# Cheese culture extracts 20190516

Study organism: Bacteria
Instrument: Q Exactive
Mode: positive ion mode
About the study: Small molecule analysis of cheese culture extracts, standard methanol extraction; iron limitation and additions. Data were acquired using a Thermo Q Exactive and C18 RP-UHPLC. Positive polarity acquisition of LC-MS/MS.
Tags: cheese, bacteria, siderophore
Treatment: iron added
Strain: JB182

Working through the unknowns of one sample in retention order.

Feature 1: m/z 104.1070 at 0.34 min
56.050 : 4 "C3H6N+ (loss of C2H8O)", 56.965 : 1, 58.066 : 2 "C3H8N+ dimethyliminium", 60.081 : 15 "C3H10N+ protonated trimethylamine", 61.011 : 8, 72.081 : 13 "C4H10N+ (loss of CH4O)", 86.097 : 2 "C5H12N+ (loss of H2O)", 87.104 : 3, 97.008 : 3, 104.107 : 100 "C5H14NO+ (precursor)"
[M]+ of C5H14NO, probably Choline, C[N+](C)(C)CCO. Class: Organonitrogen compounds.
Candidates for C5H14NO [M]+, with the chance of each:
  0.89 Choline, C[N+](C)(C)CCO
  0.11 none of these

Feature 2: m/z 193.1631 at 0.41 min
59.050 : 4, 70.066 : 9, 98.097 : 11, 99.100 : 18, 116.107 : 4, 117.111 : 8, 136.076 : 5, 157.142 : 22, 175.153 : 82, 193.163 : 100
Composition C9H22NO3+; not identified further. What was isolated is the M+1 isotope of that ion.

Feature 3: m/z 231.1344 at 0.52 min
84.081 : 33 "C5H10N+", 126.092 : 100 "C7H12NO+", 143.118 : 3, 189.124 : 8 "C8H17N2O3+ (loss of C2H2O)", 213.124 : 4
[M+H]+ of C10H18N2O4, probably N,N'-Diacetyl-lysine, CC(=O)NCCCCC(NC(C)=O)C(=O)O. Class: Carboxylic acids and derivatives.
Candidates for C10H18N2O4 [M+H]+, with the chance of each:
  0.77 N,N'-Diacetyl-lysine, CC(=O)NCCCCC(NC(C)=O)C(=O)O
  0.23 none of these

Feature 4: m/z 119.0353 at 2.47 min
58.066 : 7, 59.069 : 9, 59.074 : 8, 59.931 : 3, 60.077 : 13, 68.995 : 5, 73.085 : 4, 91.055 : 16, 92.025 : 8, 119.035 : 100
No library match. Formula: undetermined. Precursor loses HCN to 92.025. Small ions: 92.025 C4H2N3+.

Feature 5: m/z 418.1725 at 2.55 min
70.066 : 40 "C4H8N+", 84.081 : 22 "C5H10N+", 86.097 : 13 "C5H12N+", 110.071 : 13 "C5H8N3+", 139.085 : 19 "C5H9N5+•", 273.087 : 12 "C14H13N2O4+", 317.077 : 14 "C15H13N2O6+", 358.140 : 15 "C18H20N3O5+ (loss of CH4N2O)", 359.124 : 35 "C18H19N2O6+ (loss of CH5N3)", 418.172 : 100 "C19H24N5O6+ (precursor)"
C19H24N5O6+; most likely C19H23N5O6 as [M+H]+. No structure assigned.

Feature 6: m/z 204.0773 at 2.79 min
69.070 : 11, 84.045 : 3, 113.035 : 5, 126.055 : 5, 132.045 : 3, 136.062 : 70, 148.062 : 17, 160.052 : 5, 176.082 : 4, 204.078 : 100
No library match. Formula: undetermined. Small ions: 148.062 C6H6N5+, 136.062 C5H6N5+, 126.055 C6H8NO2+, 69.070 C5H9+. Often a marker: 136.062 (protonated adenine); isomers are possible.

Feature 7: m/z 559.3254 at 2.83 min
70.066 : 100 "C4H8N+", 84.081 : 65 "C5H10N+", 129.102 : 40 "C6H13N2O+", 175.087 : 34 "C10H11N2O+", 226.156 : 29 "C11H20N3O2+", 272.140 : 32 "C15H18N3O2+", 300.135 : 31 "C16H18N3O3+", 316.166 : 52 "C17H22N3O3+", 431.231 : 22, 559.324 : 29 "C28H43N6O6+ (precursor)"
Best ion formula, uncertain: C28H43N6O6+.

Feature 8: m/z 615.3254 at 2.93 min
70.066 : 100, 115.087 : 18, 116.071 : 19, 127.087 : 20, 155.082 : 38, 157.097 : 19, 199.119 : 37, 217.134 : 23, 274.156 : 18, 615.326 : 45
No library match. Formula: undetermined. Small ions: 157.097 C7H13N2O2+, 155.082 C7H11N2O2+, 127.087 C6H11N2O+, 116.071 C5H10NO2+, 115.087 C5H11N2O+, 70.066 C4H8N+. Often a marker: 70.066 (proline immonium); isomers are possible.

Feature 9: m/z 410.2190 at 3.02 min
70.066 : 50 "C4H8N+", 84.081 : 100 "C5H10N+", 157.076 : 25 "C10H9N2+", 185.071 : 22 "C11H9N2O+", 191.118 : 28 "C11H15N2O+", 238.134 : 23 "C15H16N3+", 275.151 : 41 "C14H19N4O2+", 366.230 : 55 "C21H28N5O+ (loss of CO2)", 392.209 : 28 "C22H26N5O2+ (loss of H2O)", 410.220 : 76 "C22H28N5O3+ (precursor)"
Best ion formula, uncertain: C22H28N5O3+.

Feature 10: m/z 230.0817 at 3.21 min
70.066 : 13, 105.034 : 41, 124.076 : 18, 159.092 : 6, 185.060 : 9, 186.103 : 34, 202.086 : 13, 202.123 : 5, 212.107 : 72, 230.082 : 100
Best ion formula, uncertain: C13H12NO3+.

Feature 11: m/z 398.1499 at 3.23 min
70.066 : 3, 182.050 : 55 "C6H8N5S+", 248.097 : 10 "C11H14N5S+", 266.108 : 100 "C11H16N5OS+", 398.152 : 18 "C16H24N5O5S+ (precursor)"
[M+H]+ of C16H23N5O5S, probably 2-Methylthioribosyl-trans-zeatin, CSc1nc(NCC=C(C)CO)c2ncn(C3OC(CO)C(O)C3O)c2n1.
Candidates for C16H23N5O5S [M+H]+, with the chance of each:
  0.71 2-Methylthioribosyl-trans-zeatin, CSc1nc(NCC=C(C)CO)c2ncn(C3OC(CO)C(O)C3O)c2n1
  0.29 none of these

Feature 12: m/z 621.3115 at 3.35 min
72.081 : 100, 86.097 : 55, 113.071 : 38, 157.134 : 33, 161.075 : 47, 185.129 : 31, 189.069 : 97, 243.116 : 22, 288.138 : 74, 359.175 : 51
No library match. Tentative formulas, best first: C34H45N4O5S+, score 0.10. Small ions: 157.134 C8H17N2O+, 113.071 C5H9N2O+, 86.097 C5H12N+, 72.081 C4H10N+. Often a marker: 86.097 (leucine or isoleucine immonium); isomers are possible.

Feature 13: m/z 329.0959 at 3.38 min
70.066 : 38 "C4H8N+", 230.028 : 14 "C12H8NO2S+ (loss of C5H9NO)", 231.035 : 56 "C12H9NO2S+•", 242.064 : 10 "C14H12NOS+ (loss of C3H5NO2)", 256.121 : 9 "C15H16N2O2+•", 270.023 : 27 "C14H8NO3S+ (loss of C3H9N)", 270.057 : 22, 284.075 : 11 "C16H14NO2S+ (loss of CH3NO)", 312.069 : 31 "C17H14NO3S+ (loss of NH3)", 329.096 : 100 "C17H17N2O3S+ (precursor)"
Best ion formula, uncertain: C17H17N2O3S+.
Candidates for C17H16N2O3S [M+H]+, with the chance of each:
  0.21 COc1ccc(N2C(=O)C(CC(N)=O)Sc3ccccc32)cc1
  0.79 none of these

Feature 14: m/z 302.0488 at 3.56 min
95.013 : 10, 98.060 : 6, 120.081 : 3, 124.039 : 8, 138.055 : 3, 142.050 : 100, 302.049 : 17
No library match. Tentative formulas, best first: C15H12NO4S+, score 0.88. Top candidate: [M+H]+ of C15H11NO4S. Under C15H12NO4S+: assigned ions: 124.039 C6H6NO2+, 95.013 C5H3O2+.

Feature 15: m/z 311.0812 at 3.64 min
92.050 : 14 "C6H6N+", 108.045 : 46 "C6H6NO+", 109.048 : 36, 156.012 : 75 "C6H6NO2S+", 156.077 : 100 "C6H10N3O2+", 157.015 : 69, 157.081 : 82, 218.023 : 11 "C6H8N3O4S+ (loss of C6H7N)", 219.026 : 12, 246.107 : 33
[M+H]+ of C12H14N4O4S, probably Sulfadimethoxine, COc1cc(NS(=O)(=O)c2ccc(N)cc2)nc(OC)n1. Class: Benzene and substituted derivatives.
Candidates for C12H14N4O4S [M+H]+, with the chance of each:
  0.71 Sulfadimethoxine, COc1cc(NS(=O)(=O)c2ccc(N)cc2)nc(OC)n1
  0.17 sulphamoprine, COc1cc(OC)nc(NS(=O)(=O)c2ccc(N)cc2)n1
  0.06 Sulfadoxine, COc1ncnc(NS(=O)(=O)c2ccc(N)cc2)c1OC
  0.06 none of these
